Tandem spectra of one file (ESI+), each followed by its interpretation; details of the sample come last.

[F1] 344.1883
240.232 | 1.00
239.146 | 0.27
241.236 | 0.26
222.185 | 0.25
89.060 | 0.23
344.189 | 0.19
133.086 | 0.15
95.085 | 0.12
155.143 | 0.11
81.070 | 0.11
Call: C17H30NO4S+; most likely C17H29NO4S as [M+H]+. No structure assigned. A better scan would help confirm this. Retention 5.0 min.
Peaks: 81.070 = C6H9+ | 95.085 = C7H11+ | 155.143 = C10H19O+ | 222.185 = C14H24NO+ | 239.146 = C14H23OS+ | 240.232 = C15H30NO+ | 344.189 = precursor

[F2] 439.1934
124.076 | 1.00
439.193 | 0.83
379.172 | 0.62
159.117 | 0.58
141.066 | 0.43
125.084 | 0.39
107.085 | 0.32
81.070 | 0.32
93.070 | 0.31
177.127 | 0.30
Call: C20H32NaO9+; most likely C20H32O9 as [M+Na]+. No structure assigned. A better scan would help confirm this. Retention 5.0 min.
Peaks: 81.070 = C6H9+ | 93.070 = C7H9+ | 107.085 = C8H11+ | 159.117 = C12H15+ | 177.127 = C12H17O+ | 379.172 = C18H28NaO7+ (loss of C2H4O2) | 439.193 = precursor

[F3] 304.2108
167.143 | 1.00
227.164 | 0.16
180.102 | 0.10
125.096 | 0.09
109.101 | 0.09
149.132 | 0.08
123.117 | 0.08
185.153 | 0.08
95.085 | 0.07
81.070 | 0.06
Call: C15H30NO5+; most likely C15H26O5 as [M+NH4]+. No structure assigned. Retention 5.0 min.
Peaks: 81.070 = C6H9+ | 95.085 = C7H11+ | 109.101 = C8H13+ | 123.117 = C9H15+ | 125.096 = C8H13O+ | 149.132 = C11H17+ | 167.143 = C11H19O+ | 185.153 = C11H21O2+ | 227.164 = C13H23O3+ (loss of C2H7NO2)

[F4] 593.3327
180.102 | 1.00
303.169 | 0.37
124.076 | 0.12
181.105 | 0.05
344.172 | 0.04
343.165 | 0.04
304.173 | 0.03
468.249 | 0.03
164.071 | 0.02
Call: [M+H]+ of C33H44N4O6, probably Urobilinogen, CCC1=C(C)C(Cc2[nH]c(Cc3[nH]c(CC4NC(=O)C(C)=C4CC)c(C)c3CCC(=O)O)c(CCC(=O)O)c2C)NC1=O. Retention 5.0 min.
Peaks: 124.076 = C7H10NO+ | 180.102 = C10H14NO2+ | 303.169 = C17H23N2O3+
Possible structures for C33H44N4O6 [M+H]+ (probability): Urobilinogen, CCC1=C(C)C(Cc2[nH]c(Cc3[nH]c(CC4NC(=O)C(C)=C4CC)c(C)c3CCC(=O)O)c(CCC(=O)O)c2C)NC1=O, p=70% | CCC1=C(C)C(Cc2[nH]c(Cc3[nH]c(CC4NC(=O)C(CC)=C4C)c(C)c3CCC(=O)O)c(CCC(=O)O)c2C)NC1=O, p=6% | other, p=24%

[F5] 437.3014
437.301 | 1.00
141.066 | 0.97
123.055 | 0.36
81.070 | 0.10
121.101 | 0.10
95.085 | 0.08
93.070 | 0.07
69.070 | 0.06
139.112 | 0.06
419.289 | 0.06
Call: C24H41N2O5+; most likely C24H40N2O5 as [M+H]+. No structure assigned. Retention 5.0 min.
Peaks: 69.070 = C5H9+ | 81.070 = C6H9+ | 93.070 = C7H9+ | 95.085 = C7H11+ | 123.055 = C6H7N2O+ | 139.112 = C9H15O+ | 141.066 = C6H9N2O2+ | 419.289 = C24H39N2O4+ (loss of H2O) | 437.301 = precursor

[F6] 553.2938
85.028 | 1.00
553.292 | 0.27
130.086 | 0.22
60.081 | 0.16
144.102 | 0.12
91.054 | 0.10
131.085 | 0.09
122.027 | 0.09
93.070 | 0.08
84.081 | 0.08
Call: Small ions: 131.085 C10H11+, 93.070 C7H9+, 91.054 C7H7+, 85.028 C4H5O2+, 84.081 C5H10N+, 60.081 C3H10N+. Candidate ion formulas, none certain: C28H45N2O7S+ (100% of fragment height). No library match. Retention 5.0 min.

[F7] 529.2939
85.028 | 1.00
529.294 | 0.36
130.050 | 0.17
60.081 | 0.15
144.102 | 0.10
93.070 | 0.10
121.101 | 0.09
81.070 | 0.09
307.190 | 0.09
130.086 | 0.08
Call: Tentative composition C29H46NaO5S+. This ion alone may not settle the call. Retention 5.0 min.
Peaks: 81.070 = C6H9+ | 85.028 = C4H5O2+ | 93.070 = C7H9+ | 529.294 = precursor

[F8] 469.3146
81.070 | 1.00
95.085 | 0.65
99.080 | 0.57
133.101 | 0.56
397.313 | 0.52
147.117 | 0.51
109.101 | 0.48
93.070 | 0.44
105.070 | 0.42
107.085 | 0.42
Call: Tentative composition C26H45O7+. This ion alone may not settle the call. Retention 5.0 min.
Peaks: 81.070 = C6H9+ | 93.070 = C7H9+ | 95.085 = C7H11+ | 99.080 = C6H11O+ | 105.070 = C8H9+ | 107.085 = C8H11+ | 109.101 = C8H13+ | 133.101 = C10H13+ | 147.117 = C11H15+

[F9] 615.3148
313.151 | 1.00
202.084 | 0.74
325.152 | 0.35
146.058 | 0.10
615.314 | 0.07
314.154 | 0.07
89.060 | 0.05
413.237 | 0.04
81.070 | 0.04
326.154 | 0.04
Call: [M+Na]+ of C33H44N4O6, probably Urobilinogen, CCC1=C(C)C(Cc2[nH]c(Cc3[nH]c(CC4NC(=O)C(C)=C4CC)c(C)c3CCC(=O)O)c(CCC(=O)O)c2C)NC1=O. Retention 5.0 min.
Peaks: 146.058 = C7H9NNaO+ | 202.084 = C10H13NNaO2+ | 413.237 = C17H34N4NaO6+ | 615.314 = precursor
Possible structures for C33H44N4O6 [M+Na]+ (probability): Urobilinogen, CCC1=C(C)C(Cc2[nH]c(Cc3[nH]c(CC4NC(=O)C(C)=C4CC)c(C)c3CCC(=O)O)c(CCC(=O)O)c2C)NC1=O, p=72% | CCC1=C(C)C(Cc2[nH]c(Cc3[nH]c(CC4NC(=O)C(CC)=C4C)c(C)c3CCC(=O)O)c(CCC(=O)O)c2C)NC1=O, p=8% | other, p=20%

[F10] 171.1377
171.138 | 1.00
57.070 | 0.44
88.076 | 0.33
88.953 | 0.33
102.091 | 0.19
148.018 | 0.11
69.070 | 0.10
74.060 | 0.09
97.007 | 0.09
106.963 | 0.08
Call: Composition C10H19O2+; not identified further. Retention 5.0 min.

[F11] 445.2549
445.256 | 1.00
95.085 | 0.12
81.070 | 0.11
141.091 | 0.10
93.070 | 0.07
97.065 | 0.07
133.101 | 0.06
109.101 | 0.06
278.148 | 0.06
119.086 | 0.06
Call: Small ions: 133.101 C10H13+, 119.086 C9H11+, 109.101 C8H13+, 95.085 C7H11+, 93.070 C7H9+, 81.070 C6H9+. Candidate ion formulas, none certain: C21H37N2O8+ (96% of fragment height). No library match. Retention 5.0 min.

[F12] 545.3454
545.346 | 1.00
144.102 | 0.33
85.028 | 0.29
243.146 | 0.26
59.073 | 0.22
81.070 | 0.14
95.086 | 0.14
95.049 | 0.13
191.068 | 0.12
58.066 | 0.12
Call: C30H50NaO7+; most likely C30H50O7 as [M+Na]+. No structure assigned. A better scan would help confirm this. Retention 5.1 min.
Peaks: 81.070 = C6H9+ | 85.028 = C4H5O2+ | 95.049 = C6H7O+ | 95.086 = C7H11+ | 191.068 = C9H12NaO3+ | 545.346 = precursor

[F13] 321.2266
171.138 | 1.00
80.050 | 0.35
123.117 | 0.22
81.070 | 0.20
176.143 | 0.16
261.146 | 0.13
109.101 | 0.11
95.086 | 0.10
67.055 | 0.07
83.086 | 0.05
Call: Tentative composition C16H33O6+. Retention 5.1 min.
Peaks: 67.055 = C5H7+ | 81.070 = C6H9+ | 83.086 = C6H11+ | 95.086 = C7H11+ | 109.101 = C8H13+ | 123.117 = C9H15+ | 171.138 = C10H19O2+
Possible structures for C16H32O6 [M+H]+ (probability): CCCCC(CC)C(=O)OCCOCCOCCOCCO, p=38% | 2-[2-[2-(2-hydroxyethoxy)ethoxy]ethoxy]ethyl octanoate, CCCCCCCC(=O)OCCOCCOCCOCCO, p=7% | other, p=55%

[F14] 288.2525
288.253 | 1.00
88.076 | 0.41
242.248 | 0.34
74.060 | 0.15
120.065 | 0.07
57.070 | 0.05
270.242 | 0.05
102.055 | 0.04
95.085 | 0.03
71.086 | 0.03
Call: C16H34NO3+; most likely C16H33NO3 as [M+H]+. No structure assigned. Retention 5.1 min.
Peaks: 57.070 = C4H9+ | 71.086 = C5H11+ | 74.060 = C3H8NO+ | 88.076 = C4H10NO+ | 95.085 = C7H11+ | 102.055 = C4H8NO2+ | 120.065 = C4H10NO3+ | 242.248 = C15H32NO+ (loss of CH2O2) | 270.242 = C16H32NO2+ (loss of H2O) | 288.253 = precursor
Possible structures for C16H33NO3 [M+H]+ (probability): 2-[dodecyl(2-hydroxyethyl)amino]acetic acid, CCCCCCCCCCCCN(CCO)CC(=O)O, p=25% | other, p=75%

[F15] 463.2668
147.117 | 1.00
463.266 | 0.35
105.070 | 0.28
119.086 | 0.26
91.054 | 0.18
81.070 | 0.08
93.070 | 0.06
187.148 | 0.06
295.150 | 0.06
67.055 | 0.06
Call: Tentative composition C24H40NaO7+. This ion alone may not settle the call. Retention 5.1 min.
Peaks: 67.055 = C5H7+ | 81.070 = C6H9+ | 91.054 = C7H7+ | 93.070 = C7H9+ | 105.070 = C8H9+ | 119.086 = C9H11+ | 147.117 = C11H15+ | 187.148 = C14H19+ | 295.150 = C14H24NaO5+ | 463.266 = precursor

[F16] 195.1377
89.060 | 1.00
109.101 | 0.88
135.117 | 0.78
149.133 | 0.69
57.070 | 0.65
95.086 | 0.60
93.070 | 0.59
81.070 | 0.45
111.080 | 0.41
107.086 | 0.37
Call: Neutral losses: CH2O2 to 149.133, C2H4O2 to 135.117. Small ions: 149.133 C11H17+, 135.117 C10H15+, 109.101 C8H13+, 107.086 C8H11+, 95.086 C7H11+, 93.070 C7H9+, 89.060 C4H9O2+, 81.070 C6H9+, 57.070 C4H9+. Formula: undetermined. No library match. Retention 5.1 min.

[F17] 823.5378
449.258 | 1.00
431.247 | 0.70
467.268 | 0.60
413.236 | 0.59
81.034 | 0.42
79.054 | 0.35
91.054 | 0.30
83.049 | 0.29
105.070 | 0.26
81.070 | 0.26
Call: Small ions: 105.070 C8H9+, 91.054 C7H7+, 83.049 C5H7O+, 81.070 C6H9+, 81.034 C5H5O+, 79.054 C6H7+. Formula: undetermined. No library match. Retention 5.1 min.

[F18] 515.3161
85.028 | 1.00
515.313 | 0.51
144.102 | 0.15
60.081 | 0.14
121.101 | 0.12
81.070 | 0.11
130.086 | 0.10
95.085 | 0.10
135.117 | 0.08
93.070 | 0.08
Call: Small ions: 135.117 C10H15+, 95.085 C7H11+, 93.070 C7H9+, 85.028 C4H5O2+, 81.070 C6H9+, 60.081 C3H10N+. Formula: undetermined. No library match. Retention 5.1 min.

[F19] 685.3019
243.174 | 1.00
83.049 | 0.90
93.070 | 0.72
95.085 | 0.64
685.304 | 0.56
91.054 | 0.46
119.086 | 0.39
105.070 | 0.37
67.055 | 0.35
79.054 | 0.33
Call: Small ions: 119.086 C9H11+, 105.070 C8H9+, 95.085 C7H11+, 93.070 C7H9+, 91.054 C7H7+, 83.049 C5H7O+, 79.054 C6H7+, 67.055 C5H7+. Candidate ion formulas, none certain: C28H49N2O17+ (100% of fragment height); C33H49O15+ (100% of fragment height). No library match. Retention 5.1 min.

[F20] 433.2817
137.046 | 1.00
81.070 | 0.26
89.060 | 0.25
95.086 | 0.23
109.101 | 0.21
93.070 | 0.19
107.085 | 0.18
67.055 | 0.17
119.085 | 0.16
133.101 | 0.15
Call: Tentative composition C23H37N4O4+. A better scan would help confirm this. Retention 5.1 min.
Peaks: 67.055 = C5H7+ | 81.070 = C6H9+ | 93.070 = C7H9+ | 95.086 = C7H11+ | 107.085 = C8H11+ | 109.101 = C8H13+ | 119.085 = C9H11+ | 133.101 = C10H13+ | 137.046 = C5H5N4O+

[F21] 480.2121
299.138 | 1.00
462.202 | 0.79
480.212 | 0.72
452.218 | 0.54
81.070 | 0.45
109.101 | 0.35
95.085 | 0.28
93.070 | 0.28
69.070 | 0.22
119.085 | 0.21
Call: Tentative composition C26H30N3O6+. Retention 5.1 min.
Peaks: 69.070 = C5H9+ | 81.070 = C6H9+ | 93.070 = C7H9+ | 95.085 = C7H11+ | 109.101 = C8H13+ | 119.085 = C9H11+ | 299.138 = C17H19N2O3+ | 452.218 = C25H30N3O5+ (loss of CO) | 462.202 = C26H28N3O5+ (loss of H2O) | 480.212 = precursor
Possible structures for C26H29N3O6 [M+H]+ (probability): C=CC1=C(C)C(=Cc2[nH]c(Cc3[nH]c(C=O)c(C)c3CCC(=O)O)c(CCC(=O)O)c2C)NC1=O, p=5% | C=CC1=C(C)C(=O)NC1=Cc1[nH]c(Cc2[nH]c(C=O)c(C)c2CCC(=O)O)c(CCC(=O)O)c1C, p=5% | other, p=90%

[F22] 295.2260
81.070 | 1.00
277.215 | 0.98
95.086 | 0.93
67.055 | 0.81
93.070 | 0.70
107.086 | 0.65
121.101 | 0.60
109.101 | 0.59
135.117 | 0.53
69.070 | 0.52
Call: Neutral losses: H2O to 277.215. Small ions: 135.117 C10H15+, 109.101 C8H13+, 107.086 C8H11+, 95.086 C7H11+, 93.070 C7H9+, 81.070 C6H9+, 69.070 C5H9+, 67.055 C5H7+. Formula: undetermined. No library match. Retention 5.2 min.

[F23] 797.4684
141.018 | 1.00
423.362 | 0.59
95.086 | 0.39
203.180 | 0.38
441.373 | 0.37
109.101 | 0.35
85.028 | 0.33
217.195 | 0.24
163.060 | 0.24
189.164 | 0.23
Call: Tentatively Soyasaponin III, CC1(C)CC(O)C2(C)CCC3(C)C(=CCC4C5(C)CCC(OC6OC(C(=O)O)C(O)C(O)C6OC6OC(CO)C(O)C(O)C6O)C(C)(CO)C5CCC43C)C2C1 or a related isomer (C42H68O14, [M+H]+). Retention 5.2 min.
Peaks: 85.028 = C4H5O2+ | 95.086 = C7H11+ | 109.101 = C8H13+ | 141.018 = C6H5O4+ | 163.060 = C6H11O5+ | 189.164 = C14H21+ | 203.180 = C15H23+ | 217.195 = C16H25+ | 423.362 = C30H47O+ | 441.373 = C30H49O2+
Possible structures for C42H68O14 [M+H]+ (probability): Soyasaponin III, CC1(C)CC(O)C2(C)CCC3(C)C(=CCC4C5(C)CCC(OC6OC(C(=O)O)C(O)C(O)C6OC6OC(CO)C(O)C(O)C6O)C(C)(CO)C5CCC43C)C2C1, p=29% | other, p=71%

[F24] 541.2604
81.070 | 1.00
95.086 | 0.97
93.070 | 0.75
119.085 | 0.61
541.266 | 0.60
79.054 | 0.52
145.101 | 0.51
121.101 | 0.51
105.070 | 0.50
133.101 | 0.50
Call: Small ions: 145.101 C11H13+, 133.101 C10H13+, 119.085 C9H11+, 105.070 C8H9+, 95.086 C7H11+, 93.070 C7H9+, 81.070 C6H9+, 79.054 C6H7+. Candidate ion formulas, none certain: C22H41N2O13+ (100% of fragment height); C31H41O6S+ (100% of fragment height). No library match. Retention 5.2 min.

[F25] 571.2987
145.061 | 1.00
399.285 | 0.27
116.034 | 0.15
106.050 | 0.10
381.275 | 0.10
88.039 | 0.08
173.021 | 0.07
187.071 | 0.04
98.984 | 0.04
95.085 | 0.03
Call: Tentative composition C24H48N2O11P+. Likely class: Carboxylic acids and derivatives. Retention 5.2 min.
Peaks: 88.039 = C3H6NO2+ | 106.050 = C3H8NO3+ | 116.034 = C4H6NO3+ | 145.061 = C5H9N2O3+ | 173.021 = C3H10O6P+ | 187.071 = C7H11N2O4+

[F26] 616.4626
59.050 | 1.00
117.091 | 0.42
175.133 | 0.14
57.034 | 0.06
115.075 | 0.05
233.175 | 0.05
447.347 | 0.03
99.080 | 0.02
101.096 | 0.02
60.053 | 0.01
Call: [M+NH4]+ of C30H62O11, probably PPG (10), CC(O)COC(C)COC(C)COC(C)COC(C)COC(C)COC(C)COC(C)COC(C)COC(C)CO. Retention 5.2 min.
Peaks: 57.034 = C3H5O+ | 59.050 = C3H7O+ | 115.075 = C6H11O2+ | 117.091 = C6H13O2+ | 175.133 = C9H19O3+ | 233.175 = C12H25O4+
Possible structures for C30H62O11 [M+NH4]+ (probability): PPG (10), CC(O)COC(C)COC(C)COC(C)COC(C)COC(C)COC(C)COC(C)COC(C)COC(C)CO, p=81% | CC(O)COC(C)COC(C)COC(C)COC(C)COCC(C)OCC(C)OCC(C)OCC(C)OCC(C)O, p=6% | other, p=13%

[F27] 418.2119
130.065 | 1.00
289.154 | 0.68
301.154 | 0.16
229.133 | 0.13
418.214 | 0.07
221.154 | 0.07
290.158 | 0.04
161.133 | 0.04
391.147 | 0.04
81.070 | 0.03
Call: C25H28N3O3+; most likely C25H27N3O3 as [M+H]+. No structure assigned. Retention 5.2 min.
Peaks: 130.065 = C9H8N+ | 161.133 = C12H17+ | 221.154 = C14H21O2+ | 229.133 = C14H17N2O+ | 289.154 = C16H21N2O3+ | 301.154 = C17H21N2O3+ | 418.214 = precursor

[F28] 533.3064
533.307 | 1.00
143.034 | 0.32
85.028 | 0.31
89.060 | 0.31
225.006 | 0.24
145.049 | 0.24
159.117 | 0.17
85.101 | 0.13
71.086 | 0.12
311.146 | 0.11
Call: Small ions: 159.117 C12H15+, 89.060 C4H9O2+, 85.101 C6H13+, 85.028 C4H5O2+, 71.086 C5H11+. Formula: undetermined. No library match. Retention 5.2 min.

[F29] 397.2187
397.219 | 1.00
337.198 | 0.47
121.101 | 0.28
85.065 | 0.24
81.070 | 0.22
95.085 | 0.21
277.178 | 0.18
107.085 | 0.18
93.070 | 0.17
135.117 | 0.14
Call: Neutral losses: C2H4O2 to 337.198. Small ions: 135.117 C10H15+, 107.085 C8H11+, 95.085 C7H11+, 93.070 C7H9+, 81.070 C6H9+. Formula: undetermined. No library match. Retention 5.2 min.

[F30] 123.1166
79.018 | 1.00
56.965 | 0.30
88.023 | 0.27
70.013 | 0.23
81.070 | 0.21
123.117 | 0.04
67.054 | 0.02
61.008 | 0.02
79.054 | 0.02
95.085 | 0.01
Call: Tentative composition C9H15+. Much of the strong signal is not assigned to this ion. Retention 5.2 min.

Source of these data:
Species: Homo sapiens
Mass spectrometer: Q Exactive
Study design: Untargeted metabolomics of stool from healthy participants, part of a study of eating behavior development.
Material: stool
Clinical group: healthy
Extract: ethanol-water (9:1)
Method: C18 RP-UHPLC, Q Exactive, positive mode
Study: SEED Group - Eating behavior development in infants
